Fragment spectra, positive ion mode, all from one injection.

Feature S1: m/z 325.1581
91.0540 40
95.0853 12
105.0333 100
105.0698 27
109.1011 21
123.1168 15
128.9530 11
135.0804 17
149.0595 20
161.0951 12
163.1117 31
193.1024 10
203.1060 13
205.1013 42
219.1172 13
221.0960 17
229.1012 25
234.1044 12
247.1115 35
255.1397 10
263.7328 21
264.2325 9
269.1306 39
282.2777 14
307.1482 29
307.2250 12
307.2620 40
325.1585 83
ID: Neutral losses: H2O to 307.1482, C6H6 to 247.1115. Ion formula probably C24H21O+. Confidence 0.78. Eluted at 15.3 min.

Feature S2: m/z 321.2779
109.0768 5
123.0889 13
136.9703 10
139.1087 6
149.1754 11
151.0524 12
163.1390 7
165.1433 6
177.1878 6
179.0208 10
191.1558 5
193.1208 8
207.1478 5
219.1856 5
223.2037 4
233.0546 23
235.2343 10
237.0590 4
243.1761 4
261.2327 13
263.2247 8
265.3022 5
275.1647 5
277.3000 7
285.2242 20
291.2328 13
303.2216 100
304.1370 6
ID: Ion formula C21H37O2+; adduct and structure open. A better scan would help confirm this. Much of the strong signal is not assigned to this ion. Eluted at 15.5 min.

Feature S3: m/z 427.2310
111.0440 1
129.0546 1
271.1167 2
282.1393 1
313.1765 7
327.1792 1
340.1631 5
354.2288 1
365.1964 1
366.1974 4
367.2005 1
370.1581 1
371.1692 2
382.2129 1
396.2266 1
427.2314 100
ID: Neutral losses: C4H8 to 371.1692. Small ions: 129.0546 C6H9O3+, 111.0440 C6H7O2+. No confident formula. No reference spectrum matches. Eluted at 15.7 min.

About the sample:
Species: Homo sapiens
Mass spectrometer: LTQ Orbitrap Velos
Method: lipidomics, positive mode
Treatment: MERS-CoV delta16 mutant infection
Time: 0 hours
Material: Calu-3 2B4 cells
Data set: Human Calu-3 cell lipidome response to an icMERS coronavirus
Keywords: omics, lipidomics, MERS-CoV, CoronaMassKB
